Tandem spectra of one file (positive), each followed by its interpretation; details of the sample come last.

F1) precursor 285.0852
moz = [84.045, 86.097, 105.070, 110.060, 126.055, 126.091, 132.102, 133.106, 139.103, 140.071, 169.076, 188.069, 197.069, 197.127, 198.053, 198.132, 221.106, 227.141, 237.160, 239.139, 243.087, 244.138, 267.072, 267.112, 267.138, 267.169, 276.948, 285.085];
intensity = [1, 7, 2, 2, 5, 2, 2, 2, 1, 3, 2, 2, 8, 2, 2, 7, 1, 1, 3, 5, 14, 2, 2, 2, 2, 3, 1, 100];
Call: Ion formula probably C13H14N2NaO4+. Elutes at 339 s.

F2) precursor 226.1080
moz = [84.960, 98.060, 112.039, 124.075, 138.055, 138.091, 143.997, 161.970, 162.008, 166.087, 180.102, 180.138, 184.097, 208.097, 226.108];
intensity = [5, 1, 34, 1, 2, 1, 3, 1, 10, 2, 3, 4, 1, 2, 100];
annotation = ["", "", "C5H6NO2+", "", "C7H8NO2+", "", "", "", "", "C9H12NO2+", "C10H14NO2+", "", "", "C11H14NO3+", "precursor"]
Call: Ion formula probably C11H16NO4+. Another ion of the same compound would help confirm this. Elutes at 330 s.

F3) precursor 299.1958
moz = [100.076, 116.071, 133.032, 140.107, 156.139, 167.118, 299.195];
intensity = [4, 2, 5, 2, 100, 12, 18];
annotation = ["", "", "", "", "C9H18NO+", "C9H15N2O+", "precursor"]
Call: Likely formula C15H26N2O4 ([M+H]+, ion C15H27N2O4+). Likely class: Carboxylic acids and derivatives. Elutes at 341 s.

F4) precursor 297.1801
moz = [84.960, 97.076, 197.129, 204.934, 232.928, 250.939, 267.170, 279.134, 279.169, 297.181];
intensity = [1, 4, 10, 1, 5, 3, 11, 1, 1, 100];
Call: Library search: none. No confident formula. Losses from the precursor: CH2O to 267.170. Low-mass fragments fit 97.076 C5H9N2+. Elutes at 342 s.

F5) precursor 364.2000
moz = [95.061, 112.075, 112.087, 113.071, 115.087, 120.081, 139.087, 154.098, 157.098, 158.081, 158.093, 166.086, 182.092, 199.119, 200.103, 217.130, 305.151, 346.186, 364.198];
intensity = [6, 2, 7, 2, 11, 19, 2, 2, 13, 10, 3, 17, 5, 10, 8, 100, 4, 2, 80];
annotation = ["C5H7N2+", "", "C5H10N3+", "", "C5H11N2O+", "C8H10N+", "", "", "C7H13N2O2+", "C7H12NO3+", "", "C9H12NO2+", "C8H12N3O2+", "C8H15N4O2+", "C8H14N3O3+", "C8H17N4O3+", "C16H21N2O4+", "", "precursor"]
Call: Tentatively CC(=O)NC(CCCN=C(N)N)C(=O)NC(Cc1ccccc1)C(=O)O or a related isomer (C17H25N5O4, [M+H]+). Elutes at 332 s.
Structure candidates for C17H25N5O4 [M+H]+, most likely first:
CC(=O)NC(CCCN=C(N)N)C(=O)NC(Cc1ccccc1)C(=O)O 0.41
not listed 0.59

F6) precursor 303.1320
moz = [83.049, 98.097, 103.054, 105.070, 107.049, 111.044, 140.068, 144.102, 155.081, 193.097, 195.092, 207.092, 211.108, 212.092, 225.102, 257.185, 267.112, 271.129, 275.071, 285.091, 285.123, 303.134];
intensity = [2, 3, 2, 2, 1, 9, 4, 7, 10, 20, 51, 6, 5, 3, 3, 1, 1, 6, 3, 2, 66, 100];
annotation = ["", "C6H12N+", "", "", "", "C6H7O2+", "", "C7H14NO2+", "C7H11N2O2+", "C10H13N2O2+", "C13H11N2+", "C14H11N2+", "C10H15N2O3+", "C10H14NO4+", "C14H13N2O+", "", "", "", "", "", "C16H17N2O3+", "precursor"]
Call: [M+H]+ of C16H18N2O4; best candidate, uncertain: Aspergillspin B, OCC(O)C(O)CC(O)c1nccc2c1[nH]c1ccccc12. Elutes at 344 s.
Structure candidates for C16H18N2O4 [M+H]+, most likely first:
Aspergillspin B, OCC(O)C(O)CC(O)c1nccc2c1[nH]c1ccccc12 0.50
not listed 0.50

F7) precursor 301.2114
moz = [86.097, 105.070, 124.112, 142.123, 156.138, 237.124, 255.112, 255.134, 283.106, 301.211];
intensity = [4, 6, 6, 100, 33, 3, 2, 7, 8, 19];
annotation = ["", "C8H9+", "C8H14N+", "C8H16NO+", "C9H18NO+", "", "", "", "", "precursor"]
Call: Likely formula C15H28N2O4 ([M+H]+, ion C15H29N2O4+). Elutes at 334 s.

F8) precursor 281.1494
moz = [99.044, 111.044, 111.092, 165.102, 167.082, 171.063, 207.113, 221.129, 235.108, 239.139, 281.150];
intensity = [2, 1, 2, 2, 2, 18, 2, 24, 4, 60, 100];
annotation = ["", "", "", "", "", "", "", "C12H17N2O2+", "C12H15N2O3+", "C12H19N2O3+", "precursor"]
Call: Ion formula probably C14H21N2O4+. This scan alone may not settle the call. Elutes at 343 s.

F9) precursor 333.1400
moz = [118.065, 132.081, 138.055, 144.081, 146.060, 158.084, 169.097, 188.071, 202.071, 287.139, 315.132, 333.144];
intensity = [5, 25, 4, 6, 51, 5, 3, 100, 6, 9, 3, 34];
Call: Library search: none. Ranked ion formulas (unconfirmed): C18H19F2N2O2+ 0.68. The first would be C18H18F2N2O2 as [M+H]+. Under C18H19F2N2O2+: assigned ions: 188.071 C11H10NO2+, 146.060 C9H8NO+, 144.081 C10H10N+, 138.055 C7H8NO2+, 132.081 C9H10N+, 118.065 C8H8N+. Elutes at 334 s.

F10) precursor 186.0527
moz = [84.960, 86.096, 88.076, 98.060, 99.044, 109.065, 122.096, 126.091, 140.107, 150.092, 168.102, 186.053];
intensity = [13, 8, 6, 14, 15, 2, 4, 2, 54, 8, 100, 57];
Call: Ion formula probably C9H9NNaO2+. Another ion of the same compound would help confirm this. Some main peaks are unassigned, so the spectrum may be mixed. Elutes at 344 s.

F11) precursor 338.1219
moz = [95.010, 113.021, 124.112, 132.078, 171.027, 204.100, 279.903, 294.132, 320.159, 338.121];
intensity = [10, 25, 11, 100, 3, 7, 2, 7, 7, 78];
annotation = ["C3H4NaO2+", "C3H6NaO3+", "C8H14N+", "C7H11NNa+", "", "C10H15NNaO2+", "", "C13H21NNaO5+", "", "precursor"]
Call: Ion formula probably C14H21NNaO7+. Another ion of the same compound would help confirm this. Elutes at 336 s.

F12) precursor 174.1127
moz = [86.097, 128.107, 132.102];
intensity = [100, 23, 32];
annotation = ["C5H12N+", "C7H14NO+", "C6H14NO2+"]
Call: Tentatively N-acetyl-l-leucine, CC(=O)NC(CC(C)C)C(=O)O or a related isomer (C8H15NO3, [M+H]+). Likely class: Carboxylic acids and derivatives. Elutes at 342 s.
Structure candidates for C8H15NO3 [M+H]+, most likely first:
N-acetyl-l-leucine, CC(=O)NC(CC(C)C)C(=O)O 0.63
N-Acetyl-allo-isoleucine, CCC(C)C(NC(C)=O)C(=O)O 0.06
N-acetyl-d-norleucine, CCCCC(NC(C)=O)C(=O)O 0.06
not listed 0.25

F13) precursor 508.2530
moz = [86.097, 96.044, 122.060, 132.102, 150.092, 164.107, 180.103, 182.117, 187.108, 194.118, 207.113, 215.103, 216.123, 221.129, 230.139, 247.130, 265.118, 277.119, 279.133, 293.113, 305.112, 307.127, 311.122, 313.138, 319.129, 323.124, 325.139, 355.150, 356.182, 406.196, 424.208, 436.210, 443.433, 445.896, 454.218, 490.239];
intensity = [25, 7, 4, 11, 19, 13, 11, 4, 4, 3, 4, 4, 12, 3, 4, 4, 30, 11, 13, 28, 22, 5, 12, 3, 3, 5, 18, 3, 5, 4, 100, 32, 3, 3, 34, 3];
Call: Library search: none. No confident formula. Low-mass fragments fit 164.107 C10H14NO+, 150.092 C9H12NO+, 86.097 C5H12N+. Possible markers: 86.097 (leucine or isoleucine immonium). Elutes at 341 s.

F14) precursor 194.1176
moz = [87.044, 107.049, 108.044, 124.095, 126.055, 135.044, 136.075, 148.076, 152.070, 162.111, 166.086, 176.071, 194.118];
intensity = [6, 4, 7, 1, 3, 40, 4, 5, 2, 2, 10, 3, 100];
annotation = ["C4H7O2+", "C7H7O+", "C6H6NO+", "", "C6H8NO2+", "C8H7O2+", "C8H10NO+", "C9H10NO+", "C8H10NO2+", "", "C9H12NO2+", "", "precursor"]
Call: Likely formula C11H15NO2 ([M+H]+, ion C11H16NO2+). Elutes at 342 s.
Structure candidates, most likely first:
isoproterenol, CC(C)NCC(O)c1ccc(O)c(O)c1 as [M+H-H2O]+ 0.05
2-phenyl-2-(propylamino)acetic acid, CCCNC(C(=O)O)c1ccccc1 as [M+H]+ 0.05
2-phenyl-2-(propan-2-ylamino)acetic acid, CC(C)NC(C(=O)O)c1ccccc1 as [M+H]+ 0.03
not listed 0.87

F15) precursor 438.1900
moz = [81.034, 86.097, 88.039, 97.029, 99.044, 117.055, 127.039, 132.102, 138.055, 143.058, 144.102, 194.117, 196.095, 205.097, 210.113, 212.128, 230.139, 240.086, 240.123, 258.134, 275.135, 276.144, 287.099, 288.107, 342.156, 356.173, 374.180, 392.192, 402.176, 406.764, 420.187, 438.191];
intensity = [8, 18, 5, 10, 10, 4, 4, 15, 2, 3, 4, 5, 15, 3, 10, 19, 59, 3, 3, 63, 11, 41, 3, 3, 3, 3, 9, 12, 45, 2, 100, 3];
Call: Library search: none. No confident formula. Low-mass fragments fit 97.029 C5H5O2+, 88.039 C3H6NO2+, 86.097 C5H12N+, 81.034 C5H5O+. Possible markers: 86.097 (leucine or isoleucine immonium). Elutes at 345 s.

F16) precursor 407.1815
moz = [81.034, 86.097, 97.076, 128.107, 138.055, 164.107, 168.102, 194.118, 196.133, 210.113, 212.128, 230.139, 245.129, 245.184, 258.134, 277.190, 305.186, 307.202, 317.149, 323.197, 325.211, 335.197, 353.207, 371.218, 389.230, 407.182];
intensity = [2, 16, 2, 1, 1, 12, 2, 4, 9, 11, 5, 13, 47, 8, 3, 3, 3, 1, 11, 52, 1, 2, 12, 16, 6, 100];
annotation = ["C5H5O+", "C5H12N+", "C5H9N2+", "", "", "C10H14NO+", "C9H14NO2+", "C11H16NO2+", "C11H18NO2+", "C11H16NO3+", "C11H18NO3+", "C11H20NO4+", "C14H17N2O2+", "", "C12H20NO5+", "C16H25N2O2+", "C17H25N2O3+", "", "C17H21N2O4+", "C17H27N2O4+", "", "C18H27N2O4+", "", "", "", "precursor"]
Call: Ion formula probably C20H27N2O7+. This spectrum alone may not be enough to confirm it. Elutes at 343 s.

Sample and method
Species: Fusarium culmorum and Serratia plymuthica
Instrument: Q-Exactive
Preparation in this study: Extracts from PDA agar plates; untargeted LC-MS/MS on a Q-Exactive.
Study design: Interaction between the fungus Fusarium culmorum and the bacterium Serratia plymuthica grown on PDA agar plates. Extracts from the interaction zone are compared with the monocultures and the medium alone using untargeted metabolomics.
This injection: medium: PDA agar; treatment: co-culture interaction zone
Data set: Fusarium - Serratia Interaction
MassIVE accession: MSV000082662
